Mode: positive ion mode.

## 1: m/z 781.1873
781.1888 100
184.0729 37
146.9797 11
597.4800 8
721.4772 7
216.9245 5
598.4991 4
Likely siloxane background ion. This scan alone may not settle the call. It comes off at 629 s.

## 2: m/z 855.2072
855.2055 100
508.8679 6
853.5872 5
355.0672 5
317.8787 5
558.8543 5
Likely siloxane background ion. This scan alone may not settle the call. It comes off at 656 s.

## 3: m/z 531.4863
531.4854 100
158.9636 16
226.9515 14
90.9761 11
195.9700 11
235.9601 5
Best ion formula, uncertain: C32H64N2NaO2+. This ion alone may not settle the call. It comes off at 670 s.

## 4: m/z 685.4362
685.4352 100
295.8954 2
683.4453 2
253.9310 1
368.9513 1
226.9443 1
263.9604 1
Best ion formula, uncertain: C42H63NaO4P+. This ion alone may not settle the call. It comes off at 705 s.

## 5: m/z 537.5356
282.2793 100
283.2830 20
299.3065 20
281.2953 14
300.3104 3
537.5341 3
[M+H]+ of C34H68N2O2; a weak lead is N-[2-(hexadecanoylamino)ethyl]hexadecanamide, CCCCCCCCCCCCCCCC(=O)NCCNC(=O)CCCCCCCCCCCCCCC or something close to it. It comes off at 720 s.
Candidates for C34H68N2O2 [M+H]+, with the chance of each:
N-[2-(hexadecanoylamino)ethyl]hexadecanamide, CCCCCCCCCCCCCCCC(=O)NCCNC(=O)CCCCCCCCCCCCCCC (68%)
other (32%)
Annotated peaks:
281.2953 C18H37N2+
282.2793 C18H36NO+
537.5341 C34H69N2O2+ (precursor)

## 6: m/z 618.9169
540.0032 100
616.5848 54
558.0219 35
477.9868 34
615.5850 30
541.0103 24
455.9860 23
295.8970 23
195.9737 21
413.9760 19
Likely inorganic or metal-containing ion. This scan alone may not settle the call. It comes off at 759 s.

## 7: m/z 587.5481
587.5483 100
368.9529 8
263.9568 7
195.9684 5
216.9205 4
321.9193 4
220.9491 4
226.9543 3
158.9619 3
Likely inorganic or metal-containing ion. It comes off at 786 s.

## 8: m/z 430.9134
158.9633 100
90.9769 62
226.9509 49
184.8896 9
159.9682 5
Reads as salt cluster ion (C6H6O12Na7+). It comes off at 791 s.

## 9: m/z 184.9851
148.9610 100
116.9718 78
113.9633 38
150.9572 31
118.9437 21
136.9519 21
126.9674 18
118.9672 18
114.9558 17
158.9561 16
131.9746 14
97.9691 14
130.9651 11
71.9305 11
Likely inorganic or metal-containing ion. It comes off at 798 s.

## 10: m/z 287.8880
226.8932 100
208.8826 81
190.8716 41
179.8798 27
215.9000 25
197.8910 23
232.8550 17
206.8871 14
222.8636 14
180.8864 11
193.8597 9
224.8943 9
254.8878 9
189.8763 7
Likely inorganic or metal-containing ion. It comes off at 799 s.

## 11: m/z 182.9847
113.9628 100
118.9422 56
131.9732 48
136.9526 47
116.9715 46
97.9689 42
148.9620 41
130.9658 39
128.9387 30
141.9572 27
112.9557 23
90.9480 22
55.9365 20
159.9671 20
Likely inorganic or metal-containing ion. It comes off at 804 s.

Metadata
Instrument: maXis
Run details: method: C18 RP-UHPLC, maXis Impact HD, ESI positive; run type: blank
Title: Sytem wide MS class 2018 Food group 5 tea
